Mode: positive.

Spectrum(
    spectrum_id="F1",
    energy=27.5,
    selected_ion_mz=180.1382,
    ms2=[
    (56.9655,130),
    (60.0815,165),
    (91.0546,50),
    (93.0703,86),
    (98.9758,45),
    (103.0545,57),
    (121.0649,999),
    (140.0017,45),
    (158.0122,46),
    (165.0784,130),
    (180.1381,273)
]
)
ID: Likely Candicine, C[N+](C)(C)CCc1ccc(O)cc1 (C11H18NO, [M]+). Confidence 0.84.
Candidates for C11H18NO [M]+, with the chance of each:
Candicine, C[N+](C)(C)CCc1ccc(O)cc1, p=0.84
something else, p=0.16

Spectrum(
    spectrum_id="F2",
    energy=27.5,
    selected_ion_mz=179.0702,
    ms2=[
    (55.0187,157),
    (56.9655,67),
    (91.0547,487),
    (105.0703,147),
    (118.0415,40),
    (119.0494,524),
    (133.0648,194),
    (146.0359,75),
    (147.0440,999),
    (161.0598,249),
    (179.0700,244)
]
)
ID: Tentatively Methyl 4-hydroxycinnamate, COC(=O)C=Cc1ccc(O)cc1 (C10H10O3, [M+H]+). Confidence 0.65.
Candidates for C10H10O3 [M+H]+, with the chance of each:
Methyl 4-hydroxycinnamate, COC(=O)C=Cc1ccc(O)cc1, p=0.65
something else, p=0.35

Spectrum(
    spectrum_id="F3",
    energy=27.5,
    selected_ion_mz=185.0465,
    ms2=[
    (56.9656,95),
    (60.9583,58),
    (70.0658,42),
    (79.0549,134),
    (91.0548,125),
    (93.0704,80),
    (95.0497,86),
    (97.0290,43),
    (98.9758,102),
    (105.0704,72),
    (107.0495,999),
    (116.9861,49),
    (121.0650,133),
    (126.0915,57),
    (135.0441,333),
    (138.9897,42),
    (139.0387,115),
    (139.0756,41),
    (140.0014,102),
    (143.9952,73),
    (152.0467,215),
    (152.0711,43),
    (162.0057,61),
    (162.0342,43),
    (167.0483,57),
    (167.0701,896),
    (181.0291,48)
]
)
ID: By mass alone: 121.0650 C8H9O+, 107.0495 C7H7O+, 95.0497 C6H7O+, 91.0548 C7H7+, 79.0549 C6H7+.

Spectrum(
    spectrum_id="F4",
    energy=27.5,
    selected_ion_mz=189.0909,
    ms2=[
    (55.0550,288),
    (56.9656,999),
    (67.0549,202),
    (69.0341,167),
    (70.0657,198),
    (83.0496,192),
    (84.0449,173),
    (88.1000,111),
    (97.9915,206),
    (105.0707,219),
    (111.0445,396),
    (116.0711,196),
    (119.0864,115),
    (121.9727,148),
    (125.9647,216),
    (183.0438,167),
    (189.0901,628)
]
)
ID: Precursor loses C6H6 to 111.0445. By mass alone: 111.0445 C6H7O2+, 83.0496 C5H7O+, 70.0657 C4H8N+, 69.0341 C4H5O+.

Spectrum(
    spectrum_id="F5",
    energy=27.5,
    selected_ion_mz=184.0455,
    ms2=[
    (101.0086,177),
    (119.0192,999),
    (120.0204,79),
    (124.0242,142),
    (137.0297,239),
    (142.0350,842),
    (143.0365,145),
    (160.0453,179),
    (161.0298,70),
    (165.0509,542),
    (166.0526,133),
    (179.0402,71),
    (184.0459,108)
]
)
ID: Likely magnesium adduct ion: MgC6H10NO4+. Confidence 0.63.

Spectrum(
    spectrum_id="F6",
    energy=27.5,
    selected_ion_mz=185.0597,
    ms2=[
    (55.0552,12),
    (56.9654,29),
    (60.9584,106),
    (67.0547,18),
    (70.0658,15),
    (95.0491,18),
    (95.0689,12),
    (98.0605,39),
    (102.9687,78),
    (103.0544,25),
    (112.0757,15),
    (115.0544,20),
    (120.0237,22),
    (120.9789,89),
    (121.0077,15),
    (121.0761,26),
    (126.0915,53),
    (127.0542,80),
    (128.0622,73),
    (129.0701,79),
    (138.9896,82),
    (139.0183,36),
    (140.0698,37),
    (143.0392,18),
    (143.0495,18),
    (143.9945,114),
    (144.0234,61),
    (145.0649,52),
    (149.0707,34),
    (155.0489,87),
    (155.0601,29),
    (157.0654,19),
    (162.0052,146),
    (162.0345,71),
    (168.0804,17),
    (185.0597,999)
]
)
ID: Precursor loses CO to 157.0654, CH2O to 155.0489, C2H2O to 143.0495, C2H6O to 139.0183. By mass alone: 129.0701 C10H9+, 127.0542 C10H7+, 121.0761 C7H9N2+, 115.0544 C9H7+, 103.0544 C8H7+.

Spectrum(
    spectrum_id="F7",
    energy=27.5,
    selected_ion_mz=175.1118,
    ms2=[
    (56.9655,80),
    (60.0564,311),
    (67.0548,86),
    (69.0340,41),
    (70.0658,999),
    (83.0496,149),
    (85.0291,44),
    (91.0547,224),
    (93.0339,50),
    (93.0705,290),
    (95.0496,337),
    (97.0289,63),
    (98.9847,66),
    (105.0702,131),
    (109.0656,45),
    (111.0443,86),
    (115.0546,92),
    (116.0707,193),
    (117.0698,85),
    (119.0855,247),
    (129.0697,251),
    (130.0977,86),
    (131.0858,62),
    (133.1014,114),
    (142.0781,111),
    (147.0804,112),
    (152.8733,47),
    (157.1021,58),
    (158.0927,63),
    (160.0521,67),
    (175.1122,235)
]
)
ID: Precursor loses C2H4 to 147.0804, C2H2O to 133.1014, C2H6O to 129.0697. By mass alone: 129.0697 C10H9+, 119.0855 C9H11+, 95.0496 C6H7O+, 93.0705 C7H9+, 91.0547 C7H7+.

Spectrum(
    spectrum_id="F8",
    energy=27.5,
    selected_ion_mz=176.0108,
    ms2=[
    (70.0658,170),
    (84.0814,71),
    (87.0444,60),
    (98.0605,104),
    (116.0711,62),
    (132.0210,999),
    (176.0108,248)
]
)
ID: Candidate ion formulas, none certain: C6H7ClNO3+, score 0.18. Precursor loses CO2 to 132.0210. By mass alone: 87.0444 C4H7O2+.

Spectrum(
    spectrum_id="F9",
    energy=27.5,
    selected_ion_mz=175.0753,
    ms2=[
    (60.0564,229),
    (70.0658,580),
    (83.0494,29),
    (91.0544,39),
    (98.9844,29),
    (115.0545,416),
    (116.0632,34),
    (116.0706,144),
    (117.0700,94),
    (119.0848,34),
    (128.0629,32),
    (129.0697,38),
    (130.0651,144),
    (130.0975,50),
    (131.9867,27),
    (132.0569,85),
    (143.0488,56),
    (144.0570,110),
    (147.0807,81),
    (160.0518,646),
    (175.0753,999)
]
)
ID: Precursor loses CO to 147.0807, C2H4O2 to 115.0545. By mass alone: 143.0488 C10H7O+, 130.0651 C9H8N+, 117.0700 C9H9+, 115.0545 C9H7+, 91.0544 C7H7+.

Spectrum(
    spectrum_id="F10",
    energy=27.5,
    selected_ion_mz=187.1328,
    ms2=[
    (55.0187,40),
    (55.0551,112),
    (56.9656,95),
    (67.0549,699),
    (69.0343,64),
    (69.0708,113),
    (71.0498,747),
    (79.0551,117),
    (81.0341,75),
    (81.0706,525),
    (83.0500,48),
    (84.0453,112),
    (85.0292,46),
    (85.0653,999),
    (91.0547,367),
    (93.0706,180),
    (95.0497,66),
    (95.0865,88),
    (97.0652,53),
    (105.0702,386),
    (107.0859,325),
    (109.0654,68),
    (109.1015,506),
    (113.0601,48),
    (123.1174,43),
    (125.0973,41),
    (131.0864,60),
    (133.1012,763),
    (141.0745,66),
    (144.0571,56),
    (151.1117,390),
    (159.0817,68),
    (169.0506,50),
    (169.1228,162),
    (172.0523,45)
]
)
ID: Peaks explained: 133.1012 C10H13+, 85.0653 C5H9O+, 71.0498 C4H7O+, 67.0549 C5H7+. Ion C10H19O3+, likely [M+H]+ of C10H18O3; structure open. Confidence 0.82.

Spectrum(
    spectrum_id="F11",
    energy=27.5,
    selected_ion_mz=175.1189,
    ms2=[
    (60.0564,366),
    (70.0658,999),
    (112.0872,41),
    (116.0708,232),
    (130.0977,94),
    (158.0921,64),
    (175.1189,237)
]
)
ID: Tentatively Arginine, NC(N)=NCCCC(N)C(=O)O (C6H14N4O2, [M+H]+). Class: Carboxylic acids and derivatives. Confidence 0.69.
Candidates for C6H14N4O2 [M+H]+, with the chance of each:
Arginine, NC(N)=NCCCC(N)C(=O)O, p=0.69
something else, p=0.31

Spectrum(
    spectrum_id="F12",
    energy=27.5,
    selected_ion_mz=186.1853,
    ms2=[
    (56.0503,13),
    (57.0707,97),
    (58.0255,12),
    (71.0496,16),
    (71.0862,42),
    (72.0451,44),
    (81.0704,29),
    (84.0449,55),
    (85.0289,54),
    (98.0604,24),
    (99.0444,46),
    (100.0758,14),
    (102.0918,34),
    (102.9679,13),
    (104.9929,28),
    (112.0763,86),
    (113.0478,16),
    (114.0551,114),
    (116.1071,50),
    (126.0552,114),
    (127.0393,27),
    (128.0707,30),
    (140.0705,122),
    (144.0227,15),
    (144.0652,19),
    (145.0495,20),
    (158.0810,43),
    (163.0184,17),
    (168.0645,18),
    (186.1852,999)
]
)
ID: By mass alone: 116.1071 C6H14NO+, 102.0918 C5H12NO+, 100.0758 C5H10NO+, 71.0496 C4H7O+.

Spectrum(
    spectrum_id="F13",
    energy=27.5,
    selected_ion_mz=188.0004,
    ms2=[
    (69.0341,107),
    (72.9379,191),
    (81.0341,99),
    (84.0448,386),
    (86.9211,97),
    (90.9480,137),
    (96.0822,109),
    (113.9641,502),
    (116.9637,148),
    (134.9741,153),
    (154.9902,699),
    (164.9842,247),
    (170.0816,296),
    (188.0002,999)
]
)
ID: Likely inorganic or metal-containing ion. Confidence 0.80.

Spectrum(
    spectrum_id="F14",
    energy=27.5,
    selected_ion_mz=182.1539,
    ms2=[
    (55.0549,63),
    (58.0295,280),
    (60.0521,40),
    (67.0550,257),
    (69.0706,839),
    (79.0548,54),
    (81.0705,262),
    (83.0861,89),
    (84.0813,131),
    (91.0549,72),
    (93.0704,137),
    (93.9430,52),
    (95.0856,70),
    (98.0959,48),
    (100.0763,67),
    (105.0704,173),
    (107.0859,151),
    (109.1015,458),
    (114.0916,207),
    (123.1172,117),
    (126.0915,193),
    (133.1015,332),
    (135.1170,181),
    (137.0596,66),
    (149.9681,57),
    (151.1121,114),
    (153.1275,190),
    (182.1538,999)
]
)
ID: Ion C11H20NO+, likely [M+H]+ of C11H19NO; structure open. Confidence 0.83.

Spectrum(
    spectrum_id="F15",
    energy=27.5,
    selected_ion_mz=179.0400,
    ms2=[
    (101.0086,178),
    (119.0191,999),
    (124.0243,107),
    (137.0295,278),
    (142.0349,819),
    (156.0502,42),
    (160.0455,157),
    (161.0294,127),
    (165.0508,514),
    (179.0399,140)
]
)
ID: Precursor loses H2O to 161.0294, C2H2O to 137.0295, C2H4O2 to 119.0191.

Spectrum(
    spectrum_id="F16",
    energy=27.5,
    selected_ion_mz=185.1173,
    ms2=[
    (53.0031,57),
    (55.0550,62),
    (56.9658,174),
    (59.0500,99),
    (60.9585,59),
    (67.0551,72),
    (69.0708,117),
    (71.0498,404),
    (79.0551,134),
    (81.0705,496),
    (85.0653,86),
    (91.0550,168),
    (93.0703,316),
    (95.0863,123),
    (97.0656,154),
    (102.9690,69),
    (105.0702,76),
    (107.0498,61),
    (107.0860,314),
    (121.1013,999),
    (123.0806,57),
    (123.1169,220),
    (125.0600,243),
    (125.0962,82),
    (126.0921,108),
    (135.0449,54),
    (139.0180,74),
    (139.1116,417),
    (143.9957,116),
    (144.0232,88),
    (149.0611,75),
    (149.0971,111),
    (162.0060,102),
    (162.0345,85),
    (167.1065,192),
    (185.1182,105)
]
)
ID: Ion C10H17O3+, likely [M+H]+ of C10H16O3; structure open. Confidence 0.90.

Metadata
Species named by the depositors: Ginkgo biloba
Instrument: Q Exactive
Dataset: Reference metabolome of Ginkgo biloba, several tissues, redundant spectra removed
